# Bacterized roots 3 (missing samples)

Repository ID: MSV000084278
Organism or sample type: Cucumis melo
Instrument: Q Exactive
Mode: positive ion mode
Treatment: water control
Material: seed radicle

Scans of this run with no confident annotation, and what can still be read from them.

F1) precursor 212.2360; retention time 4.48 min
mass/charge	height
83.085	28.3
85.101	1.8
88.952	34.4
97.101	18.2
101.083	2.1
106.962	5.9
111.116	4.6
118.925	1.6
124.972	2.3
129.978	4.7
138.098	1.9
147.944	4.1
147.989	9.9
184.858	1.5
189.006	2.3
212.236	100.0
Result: Ion formula C14H30N+; adduct and structure open.

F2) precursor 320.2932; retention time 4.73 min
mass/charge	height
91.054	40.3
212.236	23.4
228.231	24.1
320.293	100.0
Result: Likely formula C21H38NO ([M]+, ion C21H38NO+). Likely class: Benzene and substituted derivatives.
Chance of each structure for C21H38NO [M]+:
- benzyl-(12-hydroxydodecyl)-dimethylazanium, C[N+](C)(CCCCCCCCCCCCO)Cc1ccccc1, p=30%
- benzyl-(2-hydroxydodecyl)-dimethylazanium, CCCCCCCCCCC(O)C[N+](C)(C)Cc1ccccc1, p=12%
- benzyl-(11-hydroxydodecyl)-dimethylazanium, CC(O)CCCCCCCCCC[N+](C)(C)Cc1ccccc1, p=10%
- none of these, p=48%
Fragment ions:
- m/z 320.293 C21H38NO+ precursor
- m/z 228.231 C14H30NO+ loss of C7H8
- m/z 212.236 C14H30N+ loss of C7H8O
- m/z 91.054 C7H7+

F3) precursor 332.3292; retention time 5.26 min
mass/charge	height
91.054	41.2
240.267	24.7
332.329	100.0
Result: [M]+ of C23H42N; a weak lead is Benzyl-dimethyl-tetradecylammonium, CCCCCCCCCCCCCC[N+](C)(C)Cc1ccccc1 or something close to it. Likely class: Benzene and substituted derivatives.
Chance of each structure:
- Benzyl-dimethyl-tetradecylammonium, CCCCCCCCCCCCCC[N+](C)(C)Cc1ccccc1 as [M]+, p=61%
- Piptamine(antibiotic), CCCCCCCCCCCCCCCN(C)Cc1ccccc1 as [M+H]+, p=3%
- N-benzyl-14-methylpentadecan-1-amine, CC(C)CCCCCCCCCCCCCNCc1ccccc1 as [M+H]+, p=3%
- none of these, p=33%
Fragment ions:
- m/z 332.329 C23H42N+ precursor
- m/z 240.267 C16H34N+ loss of C7H8
- m/z 91.054 C7H7+

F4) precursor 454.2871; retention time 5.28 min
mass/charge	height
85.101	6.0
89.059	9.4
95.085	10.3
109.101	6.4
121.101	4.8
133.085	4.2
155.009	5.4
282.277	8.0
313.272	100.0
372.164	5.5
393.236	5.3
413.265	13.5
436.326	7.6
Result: Low-mass fragments fit 109.101 C8H13+, 95.085 C7H11+, 89.059 C4H9O2+, 85.101 C6H13+.

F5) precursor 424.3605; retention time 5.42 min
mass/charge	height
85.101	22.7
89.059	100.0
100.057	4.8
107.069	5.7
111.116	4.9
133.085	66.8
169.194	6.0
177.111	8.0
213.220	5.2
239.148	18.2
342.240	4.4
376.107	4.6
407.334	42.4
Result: Likely Laureth-5, CCCCCCCCCCCCOCCOCCOCCOCCOCCO or a close isomer (C22H46O6, [M+NH4]+). Likely class: Organooxygen compounds.
Chance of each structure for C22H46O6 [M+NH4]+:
- Laureth-5, CCCCCCCCCCCCOCCOCCOCCOCCOCCO, p=81%
- none of these, p=19%
Fragment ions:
- m/z 407.334 C22H47O6+ loss of NH3
- m/z 239.148 C10H23O6+ loss of C12H27N
- m/z 213.220 C14H29O+
- m/z 169.194 C12H25+
- m/z 111.116 C8H15+
- m/z 107.069 C4H11O3+
- m/z 85.101 C6H13+

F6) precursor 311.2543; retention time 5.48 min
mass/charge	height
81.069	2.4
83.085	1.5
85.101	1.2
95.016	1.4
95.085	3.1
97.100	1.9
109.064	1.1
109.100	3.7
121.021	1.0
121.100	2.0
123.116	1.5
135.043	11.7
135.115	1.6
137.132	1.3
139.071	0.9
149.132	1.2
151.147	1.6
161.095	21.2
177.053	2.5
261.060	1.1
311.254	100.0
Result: Low-mass fragments fit 109.100 C8H13+, 109.064 C7H9O+, 97.100 C7H13+, 95.085 C7H11+, 85.101 C6H13+, 83.085 C6H11+, 81.069 C6H9+.

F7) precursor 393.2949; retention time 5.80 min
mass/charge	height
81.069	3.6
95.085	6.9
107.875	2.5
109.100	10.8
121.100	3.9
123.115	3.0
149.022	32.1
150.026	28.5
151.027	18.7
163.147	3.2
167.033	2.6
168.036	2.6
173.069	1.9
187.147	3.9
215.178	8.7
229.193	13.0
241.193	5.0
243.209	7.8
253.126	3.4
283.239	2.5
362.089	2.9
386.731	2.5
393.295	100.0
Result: Low-mass fragments fit 163.147 C12H19+, 121.100 C9H13+, 109.100 C8H13+, 95.085 C7H11+, 81.069 C6H9+.

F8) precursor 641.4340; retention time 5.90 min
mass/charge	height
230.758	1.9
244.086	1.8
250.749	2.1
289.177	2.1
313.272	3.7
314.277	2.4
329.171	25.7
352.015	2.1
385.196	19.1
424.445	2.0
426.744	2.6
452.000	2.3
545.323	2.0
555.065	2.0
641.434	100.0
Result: Tentative composition C37H62NaO7+. Another ion of the same compound would help confirm this.
Fragment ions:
- m/z 641.434 C37H62NaO7+ precursor
- m/z 385.196 C21H30NaO5+
- m/z 329.171 C18H26NaO4+
- m/z 313.272 C19H37O3+
- m/z 289.177 C18H25O3+

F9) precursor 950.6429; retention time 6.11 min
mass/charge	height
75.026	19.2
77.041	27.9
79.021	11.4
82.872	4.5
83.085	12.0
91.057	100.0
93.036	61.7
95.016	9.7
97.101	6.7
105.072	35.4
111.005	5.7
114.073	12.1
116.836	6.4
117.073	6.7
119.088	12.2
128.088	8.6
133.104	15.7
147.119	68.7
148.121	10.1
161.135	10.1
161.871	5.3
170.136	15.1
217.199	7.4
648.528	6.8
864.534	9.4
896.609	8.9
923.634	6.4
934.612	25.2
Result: Low-mass fragments fit 97.101 C7H13+, 83.085 C6H11+.

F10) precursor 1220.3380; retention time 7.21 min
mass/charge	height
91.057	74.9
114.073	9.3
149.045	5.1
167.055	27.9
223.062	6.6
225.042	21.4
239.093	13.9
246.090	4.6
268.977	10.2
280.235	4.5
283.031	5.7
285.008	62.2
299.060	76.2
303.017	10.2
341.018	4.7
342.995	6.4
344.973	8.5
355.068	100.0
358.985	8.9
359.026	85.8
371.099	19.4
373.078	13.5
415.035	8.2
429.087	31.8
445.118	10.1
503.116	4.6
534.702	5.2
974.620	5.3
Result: Likely siloxane background ion.

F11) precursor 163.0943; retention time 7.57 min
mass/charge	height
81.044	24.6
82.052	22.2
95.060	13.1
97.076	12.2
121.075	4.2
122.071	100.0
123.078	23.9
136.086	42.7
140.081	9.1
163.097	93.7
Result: Low-mass fragments fit 97.076 C5H9N2+, 95.060 C5H7N2+, 81.044 C4H5N2+.

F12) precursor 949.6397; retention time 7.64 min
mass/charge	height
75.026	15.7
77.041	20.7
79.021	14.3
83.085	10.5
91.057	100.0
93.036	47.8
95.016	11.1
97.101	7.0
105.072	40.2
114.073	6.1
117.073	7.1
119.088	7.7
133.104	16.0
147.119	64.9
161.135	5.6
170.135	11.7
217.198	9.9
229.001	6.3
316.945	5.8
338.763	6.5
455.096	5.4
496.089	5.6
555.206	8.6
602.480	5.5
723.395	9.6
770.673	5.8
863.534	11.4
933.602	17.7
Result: Low-mass fragments fit 97.101 C7H13+, 83.085 C6H11+.

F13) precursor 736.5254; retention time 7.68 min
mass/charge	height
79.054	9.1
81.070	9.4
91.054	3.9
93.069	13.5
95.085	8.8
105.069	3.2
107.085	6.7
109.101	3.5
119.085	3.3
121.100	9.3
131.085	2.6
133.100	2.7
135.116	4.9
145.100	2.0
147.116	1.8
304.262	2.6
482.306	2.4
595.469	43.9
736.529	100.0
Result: Low-mass fragments fit 135.116 C10H15+, 133.100 C10H13+, 131.085 C10H11+, 121.100 C9H13+, 119.085 C9H11+, 109.101 C8H13+, 107.085 C8H11+, 105.069 C8H9+, 95.085 C7H11+, 93.069 C7H9+, 91.054 C7H7+, 81.070 C6H9+, 79.054 C6H7+. Candidate ion formulas, none certain: C49H70NO4+ (score 0.50, explains 97%); C42H75NO7P+ (score 0.14, explains 100%).

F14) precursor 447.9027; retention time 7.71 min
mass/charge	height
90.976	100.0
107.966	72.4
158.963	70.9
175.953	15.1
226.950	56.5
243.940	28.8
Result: Likely inorganic or metal-containing ion.

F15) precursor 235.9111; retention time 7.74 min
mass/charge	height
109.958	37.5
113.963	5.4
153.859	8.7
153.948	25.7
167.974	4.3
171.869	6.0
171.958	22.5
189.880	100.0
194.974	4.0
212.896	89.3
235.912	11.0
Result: Likely inorganic or metal-containing ion.

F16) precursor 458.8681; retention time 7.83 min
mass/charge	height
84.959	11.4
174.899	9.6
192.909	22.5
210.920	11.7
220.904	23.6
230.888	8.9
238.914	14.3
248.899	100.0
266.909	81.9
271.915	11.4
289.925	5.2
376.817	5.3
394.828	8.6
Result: Likely inorganic or metal-containing ion.
